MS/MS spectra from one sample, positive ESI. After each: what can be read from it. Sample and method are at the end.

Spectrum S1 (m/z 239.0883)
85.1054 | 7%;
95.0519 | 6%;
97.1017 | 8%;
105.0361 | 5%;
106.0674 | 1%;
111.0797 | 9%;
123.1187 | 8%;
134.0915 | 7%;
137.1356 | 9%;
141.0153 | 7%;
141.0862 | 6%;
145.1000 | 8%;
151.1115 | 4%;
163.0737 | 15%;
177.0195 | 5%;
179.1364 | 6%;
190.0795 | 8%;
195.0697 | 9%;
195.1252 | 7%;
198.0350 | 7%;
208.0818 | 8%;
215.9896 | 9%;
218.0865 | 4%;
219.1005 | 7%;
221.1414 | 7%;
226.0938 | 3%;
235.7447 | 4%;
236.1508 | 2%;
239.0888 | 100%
Ion formula probably C10H16NaO5+. Another ion of the same compound would help confirm this. It comes off at 4.5 min.

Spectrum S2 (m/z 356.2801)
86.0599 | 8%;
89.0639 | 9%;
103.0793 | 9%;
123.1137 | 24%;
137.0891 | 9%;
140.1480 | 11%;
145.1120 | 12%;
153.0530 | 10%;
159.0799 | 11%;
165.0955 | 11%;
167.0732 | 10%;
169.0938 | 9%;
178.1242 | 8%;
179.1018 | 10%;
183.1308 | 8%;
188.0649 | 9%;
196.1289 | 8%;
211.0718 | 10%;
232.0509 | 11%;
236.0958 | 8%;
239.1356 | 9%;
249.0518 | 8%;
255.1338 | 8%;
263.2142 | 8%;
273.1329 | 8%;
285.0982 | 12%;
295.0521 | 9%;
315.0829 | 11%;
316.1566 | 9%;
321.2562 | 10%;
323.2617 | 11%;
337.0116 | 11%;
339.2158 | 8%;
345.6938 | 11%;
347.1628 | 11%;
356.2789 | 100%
Ion formula probably C20H38NO4+. This scan alone may not settle the call. Much of the strong signal is not assigned to this ion. It comes off at 4.5 min.

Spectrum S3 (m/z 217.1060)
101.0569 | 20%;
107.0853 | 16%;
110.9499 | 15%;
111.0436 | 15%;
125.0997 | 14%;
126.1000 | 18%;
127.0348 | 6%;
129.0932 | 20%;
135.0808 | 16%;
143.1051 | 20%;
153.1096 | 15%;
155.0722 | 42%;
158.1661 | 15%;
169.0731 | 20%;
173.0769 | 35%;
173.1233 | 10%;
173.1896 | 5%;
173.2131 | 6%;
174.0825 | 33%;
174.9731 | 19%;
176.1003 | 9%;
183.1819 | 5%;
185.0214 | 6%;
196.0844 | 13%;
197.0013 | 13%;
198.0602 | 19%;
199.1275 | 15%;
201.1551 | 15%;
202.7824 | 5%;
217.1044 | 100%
Precursor loses C2H2O3 to 143.1051. Fragments with one fitting formula: 107.0853 C8H11+. No formula scored well. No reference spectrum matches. It comes off at 4.5 min.

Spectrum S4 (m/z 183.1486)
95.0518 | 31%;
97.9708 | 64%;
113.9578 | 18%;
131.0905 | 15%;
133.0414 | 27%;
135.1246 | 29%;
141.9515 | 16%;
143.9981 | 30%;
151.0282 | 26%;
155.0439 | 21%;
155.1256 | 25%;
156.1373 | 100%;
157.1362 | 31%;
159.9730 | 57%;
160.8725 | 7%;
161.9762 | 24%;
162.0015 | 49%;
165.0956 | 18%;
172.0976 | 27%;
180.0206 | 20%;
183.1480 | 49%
Ion formula probably C10H19N2O+. This scan alone may not settle the call. Much of the strong signal is not assigned to this ion. It comes off at 4.5 min.

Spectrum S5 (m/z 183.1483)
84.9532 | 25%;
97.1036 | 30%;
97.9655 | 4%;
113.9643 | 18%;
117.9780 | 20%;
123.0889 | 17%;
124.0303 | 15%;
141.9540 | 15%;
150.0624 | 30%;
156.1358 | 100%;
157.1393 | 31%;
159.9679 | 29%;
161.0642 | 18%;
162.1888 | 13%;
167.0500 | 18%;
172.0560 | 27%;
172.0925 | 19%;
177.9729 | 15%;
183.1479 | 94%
Ion formula probably C10H19N2O+. This scan alone may not settle the call. Much of the strong signal is not assigned to this ion. It comes off at 4.6 min.

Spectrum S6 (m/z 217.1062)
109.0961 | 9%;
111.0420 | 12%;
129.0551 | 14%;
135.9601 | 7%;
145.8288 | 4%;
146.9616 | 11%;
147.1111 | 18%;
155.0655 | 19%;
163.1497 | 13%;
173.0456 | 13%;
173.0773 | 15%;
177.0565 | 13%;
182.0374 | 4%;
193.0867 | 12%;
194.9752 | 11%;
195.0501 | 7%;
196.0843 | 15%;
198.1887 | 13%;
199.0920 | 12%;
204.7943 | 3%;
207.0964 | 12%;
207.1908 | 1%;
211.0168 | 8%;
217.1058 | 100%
Ion formula probably C10H17O5+. This scan alone may not settle the call. It comes off at 4.6 min.

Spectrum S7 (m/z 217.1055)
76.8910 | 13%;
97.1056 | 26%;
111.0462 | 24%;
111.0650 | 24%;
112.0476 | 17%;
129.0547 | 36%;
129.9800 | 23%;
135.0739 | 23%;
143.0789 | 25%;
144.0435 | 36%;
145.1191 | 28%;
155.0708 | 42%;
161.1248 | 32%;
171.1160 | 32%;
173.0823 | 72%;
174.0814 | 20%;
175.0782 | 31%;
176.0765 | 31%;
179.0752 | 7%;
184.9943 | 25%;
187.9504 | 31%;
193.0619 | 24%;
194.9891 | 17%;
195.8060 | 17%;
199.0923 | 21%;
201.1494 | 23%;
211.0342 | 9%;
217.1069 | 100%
Ion formula probably C10H17O5+. This scan alone may not settle the call. Much of the strong signal is not assigned to this ion. It comes off at 4.6 min.

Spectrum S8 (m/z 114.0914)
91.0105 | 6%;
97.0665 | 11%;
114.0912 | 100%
The ion is C6H12NO+. This scan alone may not settle the call. It comes off at 4.6 min.

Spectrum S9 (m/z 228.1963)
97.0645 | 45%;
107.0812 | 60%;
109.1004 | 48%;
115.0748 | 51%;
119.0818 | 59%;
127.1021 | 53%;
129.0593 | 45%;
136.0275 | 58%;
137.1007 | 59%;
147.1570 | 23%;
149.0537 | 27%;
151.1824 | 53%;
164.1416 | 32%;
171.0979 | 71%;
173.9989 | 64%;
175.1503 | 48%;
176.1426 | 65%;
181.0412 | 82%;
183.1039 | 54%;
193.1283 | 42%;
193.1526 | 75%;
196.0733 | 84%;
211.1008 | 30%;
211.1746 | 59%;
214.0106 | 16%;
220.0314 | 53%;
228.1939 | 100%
The ion is C13H26NO2+. This scan alone may not settle the call. Much of the strong signal is not assigned to this ion. It comes off at 4.6 min.

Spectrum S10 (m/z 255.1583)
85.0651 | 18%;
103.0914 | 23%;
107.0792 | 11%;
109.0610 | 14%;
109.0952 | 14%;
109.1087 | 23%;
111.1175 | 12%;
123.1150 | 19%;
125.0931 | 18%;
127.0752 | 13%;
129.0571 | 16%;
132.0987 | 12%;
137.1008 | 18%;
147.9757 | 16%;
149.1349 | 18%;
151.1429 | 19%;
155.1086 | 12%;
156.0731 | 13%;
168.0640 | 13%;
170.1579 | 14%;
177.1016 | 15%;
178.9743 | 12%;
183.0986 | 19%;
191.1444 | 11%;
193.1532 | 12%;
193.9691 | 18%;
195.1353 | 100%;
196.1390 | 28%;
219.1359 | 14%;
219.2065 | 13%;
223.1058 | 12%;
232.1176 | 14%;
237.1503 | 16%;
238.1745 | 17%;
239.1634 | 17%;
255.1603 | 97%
Ion formula probably C14H23O4+. Much of the strong signal is not assigned to this ion. It comes off at 4.6 min.

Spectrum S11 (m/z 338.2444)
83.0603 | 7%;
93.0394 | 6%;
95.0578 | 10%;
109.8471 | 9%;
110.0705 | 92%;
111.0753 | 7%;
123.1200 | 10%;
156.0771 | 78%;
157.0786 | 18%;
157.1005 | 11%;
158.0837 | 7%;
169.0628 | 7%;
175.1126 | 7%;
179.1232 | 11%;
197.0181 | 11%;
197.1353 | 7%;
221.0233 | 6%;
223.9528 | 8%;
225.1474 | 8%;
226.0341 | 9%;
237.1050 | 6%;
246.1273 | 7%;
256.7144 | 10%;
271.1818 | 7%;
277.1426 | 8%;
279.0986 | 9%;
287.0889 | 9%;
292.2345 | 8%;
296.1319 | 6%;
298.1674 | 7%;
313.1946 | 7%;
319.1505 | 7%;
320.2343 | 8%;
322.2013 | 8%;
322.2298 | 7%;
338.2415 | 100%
[M+H]+ of C18H31N3O3; probably 2-(dodecanoylamino)-3-(1H-imidazol-5-yl)propanoic acid, CCCCCCCCCCCC(=O)NC(Cc1cnc[nH]1)C(=O)O or a near isomer. Likely class: Carboxylic acids and derivatives. It comes off at 4.7 min.
Candidates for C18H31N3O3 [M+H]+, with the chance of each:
  2-(dodecanoylamino)-3-(1H-imidazol-5-yl)propanoic acid, CCCCCCCCCCCC(=O)NC(Cc1cnc[nH]1)C(=O)O: 43%
  His-C12:0, CCCCCCCCCCCC(=O)NC(Cc1ncc[nH]1)C(=O)O: 9%
  none of these: 48%
Peak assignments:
  83.0603 C4H7N2+
  110.0705 C5H8N3+
  156.0771 C6H10N3O2+
  157.1005 C12H13+
  225.1474 C13H21O3+
  320.2343 C18H30N3O2+ (H2O lost)
  338.2415 C18H32N3O3+ precursor

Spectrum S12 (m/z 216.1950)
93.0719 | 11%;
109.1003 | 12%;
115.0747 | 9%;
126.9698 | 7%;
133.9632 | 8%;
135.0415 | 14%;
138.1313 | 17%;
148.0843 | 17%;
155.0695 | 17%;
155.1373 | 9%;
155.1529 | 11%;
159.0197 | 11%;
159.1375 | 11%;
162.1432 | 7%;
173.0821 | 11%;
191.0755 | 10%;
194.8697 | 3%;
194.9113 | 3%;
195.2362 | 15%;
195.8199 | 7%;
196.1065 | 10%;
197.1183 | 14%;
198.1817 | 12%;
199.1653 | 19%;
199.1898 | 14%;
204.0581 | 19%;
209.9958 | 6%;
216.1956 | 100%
Ion formula probably C12H26NO2+. It comes off at 4.7 min.

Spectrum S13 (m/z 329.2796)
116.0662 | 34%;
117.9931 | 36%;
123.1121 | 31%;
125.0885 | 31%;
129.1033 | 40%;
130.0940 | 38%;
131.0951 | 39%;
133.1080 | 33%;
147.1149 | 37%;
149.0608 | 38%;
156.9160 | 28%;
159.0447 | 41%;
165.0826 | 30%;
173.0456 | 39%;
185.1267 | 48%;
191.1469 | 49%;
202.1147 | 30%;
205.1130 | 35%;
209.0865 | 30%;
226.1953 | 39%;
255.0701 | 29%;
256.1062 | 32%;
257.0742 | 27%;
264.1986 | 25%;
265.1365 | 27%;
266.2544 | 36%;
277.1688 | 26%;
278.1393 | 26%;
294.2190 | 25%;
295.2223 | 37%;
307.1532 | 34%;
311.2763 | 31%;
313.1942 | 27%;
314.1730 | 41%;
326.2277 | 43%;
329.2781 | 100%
Ion formula probably C18H37N2O3+. This scan alone may not settle the call. Much of the strong signal is not assigned to this ion. It comes off at 4.7 min.

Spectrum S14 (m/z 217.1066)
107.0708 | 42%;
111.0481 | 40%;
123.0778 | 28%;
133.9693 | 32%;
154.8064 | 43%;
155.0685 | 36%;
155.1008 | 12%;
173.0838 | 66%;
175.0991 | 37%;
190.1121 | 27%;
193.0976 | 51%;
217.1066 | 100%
Ion formula probably C10H17O5+. The call may need more than this one scan. Much of the strong signal is not assigned to this ion. It comes off at 4.8 min.

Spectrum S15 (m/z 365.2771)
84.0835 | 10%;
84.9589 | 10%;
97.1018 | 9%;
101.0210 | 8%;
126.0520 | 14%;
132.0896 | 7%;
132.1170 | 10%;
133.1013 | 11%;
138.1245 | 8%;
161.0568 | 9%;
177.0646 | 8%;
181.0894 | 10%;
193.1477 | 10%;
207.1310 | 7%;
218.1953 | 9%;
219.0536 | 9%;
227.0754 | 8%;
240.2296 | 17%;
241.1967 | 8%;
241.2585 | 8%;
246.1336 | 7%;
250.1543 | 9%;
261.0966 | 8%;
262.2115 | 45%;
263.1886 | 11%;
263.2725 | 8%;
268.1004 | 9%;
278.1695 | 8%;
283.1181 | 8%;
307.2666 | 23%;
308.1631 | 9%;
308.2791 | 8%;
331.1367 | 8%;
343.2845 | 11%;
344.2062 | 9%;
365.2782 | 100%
[M+Na]+ of C19H38N2O3; a weak lead is Lauramidopropyl betaine, CCCCCCCCCCCC(=O)NCCC[N+](C)(C)CC(=O)[O-] or something close to it. It comes off at 4.8 min.

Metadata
Organism or sample type: Homo sapiens
Instrument: maXis
Study design: Forensic study of skin chemistry from swabs of volunteers' hands (fingers and palm) and of their personal objects such as phones, keys and wallets. Samples come from many healthy volunteers, analysed by LC-MS/MS.
Material: skin swab, pinky finger
Method: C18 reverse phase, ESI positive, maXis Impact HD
Clinical group: healthy
Extract: ethanol-water (1:1)
Data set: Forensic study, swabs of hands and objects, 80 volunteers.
